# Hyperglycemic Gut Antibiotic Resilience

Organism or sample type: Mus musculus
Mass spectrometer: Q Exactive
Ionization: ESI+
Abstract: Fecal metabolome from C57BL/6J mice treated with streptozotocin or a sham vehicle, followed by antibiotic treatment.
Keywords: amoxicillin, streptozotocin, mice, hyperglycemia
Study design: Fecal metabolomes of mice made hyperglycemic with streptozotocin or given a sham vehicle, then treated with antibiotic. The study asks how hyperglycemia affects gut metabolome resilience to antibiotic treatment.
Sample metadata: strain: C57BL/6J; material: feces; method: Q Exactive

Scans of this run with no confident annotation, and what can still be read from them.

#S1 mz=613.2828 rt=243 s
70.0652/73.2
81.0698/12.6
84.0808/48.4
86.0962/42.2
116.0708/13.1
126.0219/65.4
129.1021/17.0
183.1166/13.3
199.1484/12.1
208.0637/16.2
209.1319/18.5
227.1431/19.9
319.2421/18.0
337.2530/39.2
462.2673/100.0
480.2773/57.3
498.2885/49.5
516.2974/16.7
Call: Fragments: 126.0219 C2H8NO3S+, 86.0962 C5H12N+, 84.0808 C5H10N+, 70.0652 C4H8N+. The ion is C26H49N2O10S2+. Class: Steroids and steroid derivatives.

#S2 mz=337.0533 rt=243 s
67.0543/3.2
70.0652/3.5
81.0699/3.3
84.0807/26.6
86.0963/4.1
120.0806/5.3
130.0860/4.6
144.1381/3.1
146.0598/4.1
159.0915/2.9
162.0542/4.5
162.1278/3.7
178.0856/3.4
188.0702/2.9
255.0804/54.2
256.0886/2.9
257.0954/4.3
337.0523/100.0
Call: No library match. Formula: undetermined. Small ions: 130.0860 C6H12NO2+, 120.0806 C8H10N+, 86.0963 C5H12N+, 84.0807 C5H10N+, 70.0652 C4H8N+. Commonly read as 84.0807 (lysine or pipecolate immonium), though other structures fit.

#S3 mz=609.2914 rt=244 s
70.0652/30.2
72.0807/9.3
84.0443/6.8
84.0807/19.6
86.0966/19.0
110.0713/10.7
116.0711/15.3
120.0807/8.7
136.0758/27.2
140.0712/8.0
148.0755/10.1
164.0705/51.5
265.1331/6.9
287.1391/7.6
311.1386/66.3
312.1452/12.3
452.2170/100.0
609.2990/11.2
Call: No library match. Formula: undetermined. Small ions: 136.0758 C8H10NO+, 116.0711 C5H10NO2+, 86.0966 C5H12N+, 84.0807 C5H10N+, 70.0652 C4H8N+. Commonly read as 136.0758 (tyrosine immonium), 86.0966 (leucine or isoleucine immonium), 84.0807 (lysine or pipecolate immonium), though other structures fit.
